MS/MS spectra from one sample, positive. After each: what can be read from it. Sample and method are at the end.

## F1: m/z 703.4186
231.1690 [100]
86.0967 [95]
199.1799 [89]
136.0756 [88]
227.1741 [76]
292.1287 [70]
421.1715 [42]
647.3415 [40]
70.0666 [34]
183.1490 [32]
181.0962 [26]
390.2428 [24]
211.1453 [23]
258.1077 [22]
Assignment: By mass alone: 86.0967 C5H12N+. No confident formula. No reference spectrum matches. Retention time: 287 s.

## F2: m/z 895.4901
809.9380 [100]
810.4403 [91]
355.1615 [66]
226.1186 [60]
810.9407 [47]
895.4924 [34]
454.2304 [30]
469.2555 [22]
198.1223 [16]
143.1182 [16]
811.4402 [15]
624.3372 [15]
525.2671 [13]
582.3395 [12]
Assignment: No confident formula. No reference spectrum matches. Retention time: 289 s.

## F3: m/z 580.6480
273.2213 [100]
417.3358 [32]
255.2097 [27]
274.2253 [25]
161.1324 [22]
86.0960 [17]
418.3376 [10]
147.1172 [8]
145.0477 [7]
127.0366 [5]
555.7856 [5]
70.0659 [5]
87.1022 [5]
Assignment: By mass alone: 161.1324 C12H17+, 147.1172 C11H15+, 86.0960 C5H12N+, 70.0659 C4H8N+. No confident formula. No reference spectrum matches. Retention time: 291 s.

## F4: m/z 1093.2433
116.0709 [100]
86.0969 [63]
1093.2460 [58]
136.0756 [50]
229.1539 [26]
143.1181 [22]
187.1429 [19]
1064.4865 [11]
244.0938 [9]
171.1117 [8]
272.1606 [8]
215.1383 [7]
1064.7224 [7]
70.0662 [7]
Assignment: By mass alone: 116.0709 C5H10NO2+, 86.0969 C5H12N+, 70.0662 C4H8N+. No confident formula. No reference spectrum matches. Retention time: 300 s.

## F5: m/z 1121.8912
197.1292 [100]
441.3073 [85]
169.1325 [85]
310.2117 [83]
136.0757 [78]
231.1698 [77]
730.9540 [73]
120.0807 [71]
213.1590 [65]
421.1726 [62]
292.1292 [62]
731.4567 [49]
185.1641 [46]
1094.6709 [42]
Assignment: By mass alone: 120.0807 C8H10N+. No confident formula. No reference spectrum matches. Retention time: 301 s.

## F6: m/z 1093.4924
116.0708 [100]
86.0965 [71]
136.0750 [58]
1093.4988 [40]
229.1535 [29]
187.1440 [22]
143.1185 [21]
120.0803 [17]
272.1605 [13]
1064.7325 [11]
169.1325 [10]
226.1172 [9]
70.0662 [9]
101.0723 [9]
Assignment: By mass alone: 143.1185 C7H15N2O+, 120.0803 C8H10N+, 116.0708 C5H10NO2+, 86.0965 C5H12N+, 70.0662 C4H8N+. No confident formula. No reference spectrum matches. Retention time: 301 s.

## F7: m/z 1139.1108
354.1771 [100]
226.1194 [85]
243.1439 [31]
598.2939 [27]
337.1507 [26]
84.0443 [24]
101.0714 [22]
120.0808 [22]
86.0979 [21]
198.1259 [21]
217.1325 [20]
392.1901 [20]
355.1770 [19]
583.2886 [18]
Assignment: By mass alone: 120.0808 C8H10N+, 101.0714 C4H9N2O+, 84.0443 C4H6NO+. No confident formula. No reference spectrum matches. Retention time: 305 s.

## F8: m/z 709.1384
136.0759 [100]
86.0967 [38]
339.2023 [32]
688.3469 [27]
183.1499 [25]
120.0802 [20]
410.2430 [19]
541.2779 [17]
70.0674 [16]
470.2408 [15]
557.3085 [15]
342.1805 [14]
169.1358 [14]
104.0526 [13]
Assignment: By mass alone: 86.0967 C5H12N+. No confident formula. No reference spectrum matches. Retention time: 311 s.

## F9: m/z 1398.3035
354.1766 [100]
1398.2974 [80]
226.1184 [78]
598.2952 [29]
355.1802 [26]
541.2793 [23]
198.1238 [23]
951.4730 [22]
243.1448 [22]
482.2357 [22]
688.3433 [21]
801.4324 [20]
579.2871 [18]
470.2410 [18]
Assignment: No confident formula. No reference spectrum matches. Retention time: 313 s.

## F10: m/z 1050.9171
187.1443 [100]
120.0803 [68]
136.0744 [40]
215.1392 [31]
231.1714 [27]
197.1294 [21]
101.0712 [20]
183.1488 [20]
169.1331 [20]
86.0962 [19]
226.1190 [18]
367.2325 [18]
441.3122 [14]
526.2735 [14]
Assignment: By mass alone: 120.0803 C8H10N+, 101.0712 C4H9N2O+, 86.0962 C5H12N+. No confident formula. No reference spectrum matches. Retention time: 321 s.

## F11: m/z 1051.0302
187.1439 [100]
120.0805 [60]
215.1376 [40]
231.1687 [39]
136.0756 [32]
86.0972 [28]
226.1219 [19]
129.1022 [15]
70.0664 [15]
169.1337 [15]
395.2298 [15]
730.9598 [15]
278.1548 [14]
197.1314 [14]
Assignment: By mass alone: 120.0805 C8H10N+, 86.0972 C5H12N+. No confident formula. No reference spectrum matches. Retention time: 324 s.

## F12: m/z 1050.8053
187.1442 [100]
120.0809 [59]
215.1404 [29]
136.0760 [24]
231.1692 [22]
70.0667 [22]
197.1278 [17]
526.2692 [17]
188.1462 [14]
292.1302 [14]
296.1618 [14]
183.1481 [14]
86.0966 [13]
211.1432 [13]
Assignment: By mass alone: 120.0809 C8H10N+, 86.0966 C5H12N+. No confident formula. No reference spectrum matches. Retention time: 326 s.

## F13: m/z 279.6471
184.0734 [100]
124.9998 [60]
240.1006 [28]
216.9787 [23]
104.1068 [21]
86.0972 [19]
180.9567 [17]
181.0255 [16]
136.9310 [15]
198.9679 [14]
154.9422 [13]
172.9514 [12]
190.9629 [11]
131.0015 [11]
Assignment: No confident formula. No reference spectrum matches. Retention time: 385 s.

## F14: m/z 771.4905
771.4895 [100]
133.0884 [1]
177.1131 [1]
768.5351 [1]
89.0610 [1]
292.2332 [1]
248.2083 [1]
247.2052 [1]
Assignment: Ion formula probably C43H73NaO8P+. This ion alone may not settle the call. Retention time: 437 s.

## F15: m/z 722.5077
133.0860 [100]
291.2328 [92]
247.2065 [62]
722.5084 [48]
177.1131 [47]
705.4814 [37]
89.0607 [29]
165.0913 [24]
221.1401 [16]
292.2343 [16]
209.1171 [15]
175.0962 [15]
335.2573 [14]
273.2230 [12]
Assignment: Tentatively CCCCCCCCCc1ccc(OCCOCCOCCOCCOCCOCCOCCOCCOCCOCCOCCO)cc1 or a related isomer (C37H68O12, [M+NH4]+). Confidence 0.52. Retention time: 438 s.
Peak formulas, by exact mass: 722.5084 = precursor; 705.4814 = C37H69O12+ (loss of NH3); 335.2573 = C21H35O3+; 291.2328 = C19H31O2+; 273.2230 = C19H29O+; 247.2065 = C17H27O+; 221.1401 = C13H19NO2+•; 209.1171 = C12H17O3+; 177.1131 = C8H17O4+; 175.0962 = C8H15O4+; 165.0913 = C10H13O2+; 133.0860 = C6H13O3+; 89.0607 = C4H9O2+
Candidates for C37H68O12 [M+NH4]+, with the chance of each: 0.27 CCCCCCCCCc1ccc(OCCOCCOCCOCCOCCOCCOCCOCCOCCOCCOCCO)cc1; 0.14 CCCCCCC(C)(C)c1ccc(OCCOCCOCCOCCOCCOCCOCCOCCOCCOCCOCCO)cc1; 0.03 CCC(C)CCC(CC)c1ccc(OCCOCCOCCOCCOCCOCCOCCOCCOCCOCCOCCO)cc1; 0.56 none of these

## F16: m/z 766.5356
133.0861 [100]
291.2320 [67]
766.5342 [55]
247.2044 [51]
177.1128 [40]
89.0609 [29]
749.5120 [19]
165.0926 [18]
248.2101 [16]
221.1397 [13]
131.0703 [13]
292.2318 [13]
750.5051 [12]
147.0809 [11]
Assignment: Ion formula probably C39H76NO13+. Confidence 0.59. Retention time: 439 s.
Peak formulas, by exact mass: 766.5342 = precursor; 750.5051 = C38H72NO13+ (loss of CH4); 291.2320 = C19H31O2+; 247.2044 = C17H27O+; 221.1397 = C10H21O5+; 177.1128 = C8H17O4+; 147.0809 = C10H11O+; 133.0861 = C6H13O3+; 131.0703 = C6H11O3+
Candidates for C39H72O13 [M+NH4]+, with the chance of each: 0.48 CCCCCCCCCc1ccc(OCCOCCOCCOCCOCCOCCOCCOCCOCCOCCOCCOCCO)cc1; 0.52 none of these

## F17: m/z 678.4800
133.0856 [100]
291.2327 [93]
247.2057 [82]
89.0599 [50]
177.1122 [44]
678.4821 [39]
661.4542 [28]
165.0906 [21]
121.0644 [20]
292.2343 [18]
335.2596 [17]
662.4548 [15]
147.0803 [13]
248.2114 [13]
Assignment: Tentatively CCCCCCCCCc1ccc(OCCOCCOCCOCCOCCOCCOCCOCCOCCOCCO)cc1 or a related isomer (C35H64O11, [M+NH4]+). Confidence 0.51. Retention time: 439 s.
Peak formulas, by exact mass: 678.4821 = precursor; 661.4542 = C35H65O11+ (loss of NH3); 335.2596 = C21H35O3+; 291.2327 = C19H31O2+; 247.2057 = C17H27O+; 177.1122 = C8H17O4+; 165.0906 = C10H13O2+; 147.0803 = C10H11O+; 133.0856 = C6H13O3+; 121.0644 = C8H9O+; 89.0599 = C4H9O2+
Candidates for C35H64O11 [M+NH4]+, with the chance of each: 0.27 CCCCCCCCCc1ccc(OCCOCCOCCOCCOCCOCCOCCOCCOCCOCCO)cc1; 0.16 CCCCCCC(C)(C)c1ccc(OCCOCCOCCOCCOCCOCCOCCOCCOCCOCCO)cc1; 0.04 CC(C)CC(C)CC(C)c1ccc(OCCOCCOCCOCCOCCOCCOCCOCCOCCOCCO)cc1; 0.53 none of these

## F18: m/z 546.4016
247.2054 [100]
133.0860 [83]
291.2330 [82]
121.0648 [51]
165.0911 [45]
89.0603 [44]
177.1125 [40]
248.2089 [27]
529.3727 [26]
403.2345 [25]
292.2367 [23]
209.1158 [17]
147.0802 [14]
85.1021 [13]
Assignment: Tentatively CCCCCCCCCc1ccc(OCCOCCOCCOCCOCCOCCOCCO)cc1 or a related isomer (C29H52O8, [M+NH4]+). Confidence 0.51. Retention time: 441 s.
Peak formulas, by exact mass: 529.3727 = C29H53O8+ (loss of NH3); 403.2345 = C20H35O8+; 291.2330 = C19H31O2+; 247.2054 = C17H27O+; 209.1158 = C12H17O3+; 165.0911 = C10H13O2+; 147.0802 = C10H11O+; 121.0648 = C8H9O+; 85.1021 = C6H13+
Candidates for C29H52O8 [M+NH4]+, with the chance of each: 0.21 CCCCCCCCCc1ccc(OCCOCCOCCOCCOCCOCCOCCO)cc1; 0.17 CCCCCCC(C)(C)c1ccc(OCCOCCOCCOCCOCCOCCOCCO)cc1; 0.62 none of these

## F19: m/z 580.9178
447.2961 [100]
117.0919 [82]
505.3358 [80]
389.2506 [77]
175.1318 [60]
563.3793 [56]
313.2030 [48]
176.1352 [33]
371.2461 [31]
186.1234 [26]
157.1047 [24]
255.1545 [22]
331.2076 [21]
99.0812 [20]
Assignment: By mass alone: 117.0919 C6H13O2+, 99.0812 C6H11O+. No confident formula. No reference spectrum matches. Retention time: 500 s.

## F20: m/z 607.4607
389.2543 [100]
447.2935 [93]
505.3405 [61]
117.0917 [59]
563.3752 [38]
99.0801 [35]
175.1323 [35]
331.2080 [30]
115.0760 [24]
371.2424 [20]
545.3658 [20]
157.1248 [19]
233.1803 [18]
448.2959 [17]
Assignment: By mass alone: 117.0917 C6H13O2+, 115.0760 C6H11O2+. No confident formula. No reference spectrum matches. Retention time: 514 s.

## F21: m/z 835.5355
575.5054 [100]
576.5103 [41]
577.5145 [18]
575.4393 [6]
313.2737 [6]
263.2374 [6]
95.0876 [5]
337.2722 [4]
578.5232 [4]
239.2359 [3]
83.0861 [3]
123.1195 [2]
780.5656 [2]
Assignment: Tentatively the lipid PI 34:2 (C43H79O13P, [M+H]+). Confidence 0.63. Retention time: 521 s.
Peak formulas, by exact mass: 575.5054 = C37H67O4+; 575.4393 = C32H64O6P+; 313.2737 = C19H37O3+; 263.2374 = C18H31O+

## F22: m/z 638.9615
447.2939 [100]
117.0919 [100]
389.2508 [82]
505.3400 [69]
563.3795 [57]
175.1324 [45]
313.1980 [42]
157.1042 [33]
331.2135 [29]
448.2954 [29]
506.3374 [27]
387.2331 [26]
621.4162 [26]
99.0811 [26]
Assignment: By mass alone: 117.0919 C6H13O2+, 99.0811 C6H11O+. No confident formula. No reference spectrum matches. Retention time: 527 s.

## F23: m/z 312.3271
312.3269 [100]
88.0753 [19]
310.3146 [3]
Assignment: C20H42NO+; most likely C20H41NO as [M+H]+. No structure assigned. Confidence 0.82. Retention time: 545 s.
Peak formulas, by exact mass: 312.3269 = precursor; 88.0753 = C4H10NO+
Candidates for C20H41NO [M+H]+, with the chance of each: 0.34 4-hexadecylmorpholine, CCCCCCCCCCCCCCCCN1CCOCC1; 0.66 none of these

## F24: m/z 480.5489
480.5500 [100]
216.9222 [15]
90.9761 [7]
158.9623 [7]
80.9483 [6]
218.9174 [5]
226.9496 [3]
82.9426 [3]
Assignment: Reads as inorganic or metal-containing ion. Confidence 0.80. Retention time: 726 s.

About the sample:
Source given for the study: food metagenome
Acquired on: maXis
Study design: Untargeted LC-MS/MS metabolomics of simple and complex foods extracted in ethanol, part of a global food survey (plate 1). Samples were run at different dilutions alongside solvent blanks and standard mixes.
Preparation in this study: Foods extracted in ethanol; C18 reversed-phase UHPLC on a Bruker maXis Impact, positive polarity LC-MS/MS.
Dose: 10x dilution
Extract: ethanol
Material: food
Method: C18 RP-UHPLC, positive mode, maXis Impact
Dataset: FOOD Project - Plate 1
MassIVE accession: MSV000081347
